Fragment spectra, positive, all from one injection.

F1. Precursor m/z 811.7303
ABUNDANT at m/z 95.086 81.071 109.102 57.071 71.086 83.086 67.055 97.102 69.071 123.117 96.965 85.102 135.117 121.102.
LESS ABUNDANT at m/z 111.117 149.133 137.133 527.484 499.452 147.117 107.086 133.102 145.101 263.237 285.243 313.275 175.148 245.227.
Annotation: Fragments with one fitting formula: 149.133 C11H17+, 147.117 C11H15+, 145.101 C11H13+, 137.133 C10H17+, 133.102 C10H13+, 111.117 C8H15+, 109.102 C8H13+, 107.086 C8H11+, 97.102 C7H13+, 95.086 C7H11+, 85.102 C6H13+, 83.086 C6H11+, 81.071 C6H9+, 71.086 C5H11+, 69.071 C5H9+, 67.055 C5H7+, 57.071 C4H9+. No confident formula. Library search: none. Eluted at 1177 s. Collision energy 27.5.

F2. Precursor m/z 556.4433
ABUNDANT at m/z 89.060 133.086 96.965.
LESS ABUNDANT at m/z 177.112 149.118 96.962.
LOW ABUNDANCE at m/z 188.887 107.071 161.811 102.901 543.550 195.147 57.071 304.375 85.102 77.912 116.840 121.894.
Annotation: [M+NH4]+ of C28H58O9; a weak lead is Octaethylene glycol monododecyl ether, CCCCCCCCCCCCOCCOCCOCCOCCOCCOCCOCCOCCO or something close to it. Eluted at 1242 s. Collision energy 27.5.
Fragment ions: 57.071 = C4H9+; 85.102 = C6H13+; 89.060 = C4H9O2+; 107.071 = C4H11O3+; 133.086 = C6H13O3+; 149.118 = C7H17O3+; 177.112 = C8H17O4+
Structure candidates for C28H58O9 [M+NH4]+, most likely first: Octaethylene glycol monododecyl ether, CCCCCCCCCCCCOCCOCCOCCOCCOCCOCCOCCOCCO: 0.52; other: 0.48

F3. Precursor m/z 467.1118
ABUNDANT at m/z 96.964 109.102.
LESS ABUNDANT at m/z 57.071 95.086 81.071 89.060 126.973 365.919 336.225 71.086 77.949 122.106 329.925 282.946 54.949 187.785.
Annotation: Fragments with one fitting formula: 109.102 C8H13+, 95.086 C7H11+, 89.060 C4H9O2+, 81.071 C6H9+, 71.086 C5H11+, 57.071 C4H9+. No confident formula. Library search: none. Eluted at 1242 s. Collision energy 27.5.

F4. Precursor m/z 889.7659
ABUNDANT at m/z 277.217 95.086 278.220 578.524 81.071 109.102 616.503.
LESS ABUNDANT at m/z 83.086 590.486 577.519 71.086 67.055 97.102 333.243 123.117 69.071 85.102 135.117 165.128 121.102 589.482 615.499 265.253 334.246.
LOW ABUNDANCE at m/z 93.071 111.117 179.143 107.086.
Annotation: Best ion formula, uncertain: C55H102NO7+. Eluted at 1184 s. Collision energy 27.5.

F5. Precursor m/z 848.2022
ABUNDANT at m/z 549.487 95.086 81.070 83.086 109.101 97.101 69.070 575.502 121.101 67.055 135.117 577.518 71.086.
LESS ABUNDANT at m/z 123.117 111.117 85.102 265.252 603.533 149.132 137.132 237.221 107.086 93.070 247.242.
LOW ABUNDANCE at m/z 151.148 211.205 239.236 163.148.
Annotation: Fragments with one fitting formula: 111.117 C8H15+, 109.101 C8H13+, 107.086 C8H11+, 97.101 C7H13+, 95.086 C7H11+, 93.070 C7H9+, 85.102 C6H13+, 83.086 C6H11+, 81.070 C6H9+, 71.086 C5H11+, 69.070 C5H9+, 67.055 C5H7+. No confident formula. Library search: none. The spectrum may be mixed. Eluted at 1231 s. Collision energy 27.5.

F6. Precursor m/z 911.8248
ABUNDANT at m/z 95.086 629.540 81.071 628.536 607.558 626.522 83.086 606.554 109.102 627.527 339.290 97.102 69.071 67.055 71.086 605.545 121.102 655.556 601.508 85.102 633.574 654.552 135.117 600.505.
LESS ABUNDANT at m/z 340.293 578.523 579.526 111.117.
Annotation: Fragments with one fitting formula: 111.117 C8H15+, 109.102 C8H13+, 97.102 C7H13+, 95.086 C7H11+, 85.102 C6H13+, 83.086 C6H11+, 81.071 C6H9+, 71.086 C5H11+, 69.071 C5H9+, 67.055 C5H7+. No confident formula. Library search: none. The spectrum may be mixed. Eluted at 1352 s. Collision energy 27.5.

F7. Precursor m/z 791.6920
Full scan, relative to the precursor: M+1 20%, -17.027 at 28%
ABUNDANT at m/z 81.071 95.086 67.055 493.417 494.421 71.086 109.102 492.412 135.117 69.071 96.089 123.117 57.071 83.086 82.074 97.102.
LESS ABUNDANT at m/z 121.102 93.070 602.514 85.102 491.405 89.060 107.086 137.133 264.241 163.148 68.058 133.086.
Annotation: Fragments with one fitting formula: 163.148 C12H19+, 137.133 C10H17+, 133.086 C6H13O3+, 109.102 C8H13+, 107.086 C8H11+, 97.102 C7H13+, 95.086 C7H11+, 93.070 C7H9+, 89.060 C4H9O2+, 85.102 C6H13+, 83.086 C6H11+, 81.071 C6H9+, 71.086 C5H11+, 69.071 C5H9+, 67.055 C5H7+. No confident formula. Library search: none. Eluted at 984 s. Collision energy 27.5.

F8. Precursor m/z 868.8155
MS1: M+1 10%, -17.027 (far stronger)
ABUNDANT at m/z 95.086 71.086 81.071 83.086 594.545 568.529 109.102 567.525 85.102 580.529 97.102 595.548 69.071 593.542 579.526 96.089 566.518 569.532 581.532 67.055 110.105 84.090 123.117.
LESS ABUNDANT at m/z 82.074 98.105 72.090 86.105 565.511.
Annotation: Best ion formula, uncertain: C57H106NO4+. Another ion of the same compound would help confirm this. Eluted at 1339 s. Collision energy 27.5.
Fragment ions: 67.055 = C5H7+; 69.071 = C5H9+; 71.086 = C5H11+; 81.071 = C6H9+; 83.086 = C6H11+; 85.102 = C6H13+; 95.086 = C7H11+; 97.102 = C7H13+; 109.102 = C8H13+; 566.518 = C35H68NO4+; 569.532 = C39H69O2+; 581.532 = C40H69O2+; 595.548 = C41H71O2+

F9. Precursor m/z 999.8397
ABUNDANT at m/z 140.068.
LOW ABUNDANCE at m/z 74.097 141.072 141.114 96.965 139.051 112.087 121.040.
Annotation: Fragments with one fitting formula: 141.114 C6H13N4+, 74.097 C4H12N+. No confident formula. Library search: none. Eluted at 1297 s. Collision energy 27.5.

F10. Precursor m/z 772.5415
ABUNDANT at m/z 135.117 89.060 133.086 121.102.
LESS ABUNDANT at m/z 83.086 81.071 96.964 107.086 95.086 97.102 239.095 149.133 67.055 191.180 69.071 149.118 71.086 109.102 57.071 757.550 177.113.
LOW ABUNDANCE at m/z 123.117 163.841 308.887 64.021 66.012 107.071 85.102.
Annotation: Best ion formula, uncertain: C38H78NO14+. The call may need more than this one scan. Eluted at 1232 s. Collision energy 27.5.
Fragment ions: 57.071 = C4H9+; 67.055 = C5H7+; 69.071 = C5H9+; 71.086 = C5H11+; 81.071 = C6H9+; 83.086 = C6H11+; 85.102 = C6H13+; 89.060 = C4H9O2+; 95.086 = C7H11+; 97.102 = C7H13+; 107.071 = C4H11O3+; 107.086 = C8H11+; 109.102 = C8H13+; 133.086 = C6H13O3+; 149.118 = C7H17O3+; 149.133 = C11H17+; 177.113 = C8H17O4+; 191.180 = C14H23+; 239.095 = C15H13NO2+•

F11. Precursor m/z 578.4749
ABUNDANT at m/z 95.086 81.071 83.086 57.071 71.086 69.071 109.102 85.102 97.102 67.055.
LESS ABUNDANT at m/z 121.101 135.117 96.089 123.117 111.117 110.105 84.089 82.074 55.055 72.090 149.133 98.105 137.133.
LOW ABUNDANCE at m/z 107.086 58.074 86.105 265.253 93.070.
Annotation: Fragments with one fitting formula: 149.133 C11H17+, 137.133 C10H17+, 111.117 C8H15+, 109.102 C8H13+, 107.086 C8H11+, 97.102 C7H13+, 95.086 C7H11+, 93.070 C7H9+, 85.102 C6H13+, 83.086 C6H11+, 81.071 C6H9+, 71.086 C5H11+, 69.071 C5H9+, 67.055 C5H7+, 57.071 C4H9+, 55.055 C4H7+. No confident formula. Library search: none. The spectrum may be mixed. Eluted at 1242 s. Collision energy 27.5.

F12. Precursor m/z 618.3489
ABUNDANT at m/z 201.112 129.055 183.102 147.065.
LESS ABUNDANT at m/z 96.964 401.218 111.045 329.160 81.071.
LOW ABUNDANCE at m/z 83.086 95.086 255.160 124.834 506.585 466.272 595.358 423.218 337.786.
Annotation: Likely (AA-BD)3 cyclic, O=C1CCCCC(=O)OCCCCOC(=O)CCCCC(=O)OCCCCOC(=O)CCCCC(=O)OCCCCO1 (C30H48O12, [M+NH4]+). Eluted at 1237 s. Collision energy 27.5.
Fragment ions: 81.071 = C6H9+; 83.086 = C6H11+; 95.086 = C7H11+; 111.045 = C6H7O2+; 129.055 = C6H9O3+; 147.065 = C6H11O4+; 183.102 = C10H15O3+; 201.112 = C10H17O4+; 255.160 = C14H23O4+; 401.218 = C20H33O8+
Structure candidates for C30H48O12 [M+NH4]+, most likely first: (AA-BD)3 cyclic, O=C1CCCCC(=O)OCCCCOC(=O)CCCCC(=O)OCCCCOC(=O)CCCCC(=O)OCCCCO1: 0.78; other: 0.22

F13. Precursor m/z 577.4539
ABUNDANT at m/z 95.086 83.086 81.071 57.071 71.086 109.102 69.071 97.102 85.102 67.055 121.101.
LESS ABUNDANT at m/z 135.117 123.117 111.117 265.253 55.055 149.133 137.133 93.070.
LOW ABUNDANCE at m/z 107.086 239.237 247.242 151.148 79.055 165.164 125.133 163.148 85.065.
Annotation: Fragments with one fitting formula: 165.164 C12H21+, 151.148 C11H19+, 149.133 C11H17+, 137.133 C10H17+, 111.117 C8H15+, 109.102 C8H13+, 107.086 C8H11+, 97.102 C7H13+, 95.086 C7H11+, 93.070 C7H9+, 85.102 C6H13+, 83.086 C6H11+, 81.071 C6H9+, 79.055 C6H7+, 71.086 C5H11+, 69.071 C5H9+, 67.055 C5H7+, 57.071 C4H9+, 55.055 C4H7+. No confident formula. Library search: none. The spectrum may be mixed. Eluted at 1308 s. Collision energy 27.5.

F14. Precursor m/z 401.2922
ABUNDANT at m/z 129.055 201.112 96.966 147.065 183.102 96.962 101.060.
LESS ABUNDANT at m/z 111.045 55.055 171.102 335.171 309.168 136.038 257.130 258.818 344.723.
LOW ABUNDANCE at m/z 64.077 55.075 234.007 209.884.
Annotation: Fragments with one fitting formula: 111.045 C6H7O2+, 101.060 C5H9O2+, 55.055 C4H7+. No confident formula. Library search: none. Eluted at 1300 s. Collision energy 27.5.

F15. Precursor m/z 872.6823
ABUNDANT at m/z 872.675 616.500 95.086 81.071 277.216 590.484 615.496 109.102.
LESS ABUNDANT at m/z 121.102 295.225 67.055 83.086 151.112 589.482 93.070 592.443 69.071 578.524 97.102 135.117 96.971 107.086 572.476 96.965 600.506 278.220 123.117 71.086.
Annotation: Best ion formula, uncertain: C55H92NaO6+. Likely class: Glycerolipids. The selected precursor is its M+1 isotope peak. The spectrum may be mixed. Eluted at 1024 s. Collision energy 27.5.

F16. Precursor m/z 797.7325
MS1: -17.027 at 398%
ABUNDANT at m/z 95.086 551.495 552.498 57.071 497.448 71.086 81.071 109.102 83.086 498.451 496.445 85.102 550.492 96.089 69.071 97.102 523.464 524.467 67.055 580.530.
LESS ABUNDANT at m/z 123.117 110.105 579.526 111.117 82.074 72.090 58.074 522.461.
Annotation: Best ion formula, uncertain: C48H97N2O6+. Another ion of the same compound would help confirm this. Eluted at 1166 s. Collision energy 27.5.
Fragment ions: 57.071 = C4H9+; 67.055 = C5H7+; 69.071 = C5H9+; 71.086 = C5H11+; 81.071 = C6H9+; 83.086 = C6H11+; 85.102 = C6H13+; 95.086 = C7H11+; 97.102 = C7H13+; 109.102 = C8H13+; 111.117 = C8H15+

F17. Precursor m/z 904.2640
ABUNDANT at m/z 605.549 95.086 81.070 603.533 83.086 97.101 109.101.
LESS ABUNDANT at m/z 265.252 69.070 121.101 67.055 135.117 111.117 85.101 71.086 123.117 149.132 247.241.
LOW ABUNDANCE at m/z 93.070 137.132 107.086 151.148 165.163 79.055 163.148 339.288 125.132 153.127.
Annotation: Fragments with one fitting formula: 111.117 C8H15+, 109.101 C8H13+, 107.086 C8H11+, 97.101 C7H13+, 95.086 C7H11+, 93.070 C7H9+, 85.101 C6H13+, 83.086 C6H11+, 81.070 C6H9+, 79.055 C6H7+, 71.086 C5H11+, 69.070 C5H9+, 67.055 C5H7+. No confident formula. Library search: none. The spectrum may be mixed. Eluted at 1360 s. Collision energy 27.5.

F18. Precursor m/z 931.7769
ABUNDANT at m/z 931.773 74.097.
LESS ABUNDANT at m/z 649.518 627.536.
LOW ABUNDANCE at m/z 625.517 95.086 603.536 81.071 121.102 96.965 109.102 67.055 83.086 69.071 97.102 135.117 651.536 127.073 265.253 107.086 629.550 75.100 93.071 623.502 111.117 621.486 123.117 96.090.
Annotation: Composition C59H104NaO6+; not identified further. Eluted at 1239 s. Collision energy 27.5.
Fragment ions: 67.055 = C5H7+; 69.071 = C5H9+; 81.071 = C6H9+; 83.086 = C6H11+; 93.071 = C7H9+; 95.086 = C7H11+; 97.102 = C7H13+; 107.086 = C8H11+; 109.102 = C8H13+; 111.117 = C8H15+; 127.073 = C5H12NaO2+; 265.253 = C18H33O+; 621.486 = C39H66NaO4+; 623.502 = C39H68NaO4+; 625.517 = C39H70NaO4+; 629.550 = C39H74NaO4+; 649.518 = C41H70NaO4+; 931.773 = precursor

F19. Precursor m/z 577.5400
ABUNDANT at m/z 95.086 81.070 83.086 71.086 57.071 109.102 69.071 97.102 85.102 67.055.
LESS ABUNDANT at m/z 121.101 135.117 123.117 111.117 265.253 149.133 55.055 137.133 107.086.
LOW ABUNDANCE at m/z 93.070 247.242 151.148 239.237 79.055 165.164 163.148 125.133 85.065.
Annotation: Fragments with one fitting formula: 149.133 C11H17+, 137.133 C10H17+, 111.117 C8H15+, 109.102 C8H13+, 107.086 C8H11+, 97.102 C7H13+, 95.086 C7H11+, 93.070 C7H9+, 85.102 C6H13+, 83.086 C6H11+, 81.070 C6H9+, 79.055 C6H7+, 71.086 C5H11+, 69.071 C5H9+, 67.055 C5H7+, 57.071 C4H9+, 55.055 C4H7+. No confident formula. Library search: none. The spectrum may be mixed. Eluted at 1242 s. Collision energy 27.5.

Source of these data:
Source: Homo sapiens
MS platform: Thermo Q Exactive Orbitrap
Material: adipose tissue
Extract: hexane phase (neutral lipids)
Clinical group: healthy
Sample: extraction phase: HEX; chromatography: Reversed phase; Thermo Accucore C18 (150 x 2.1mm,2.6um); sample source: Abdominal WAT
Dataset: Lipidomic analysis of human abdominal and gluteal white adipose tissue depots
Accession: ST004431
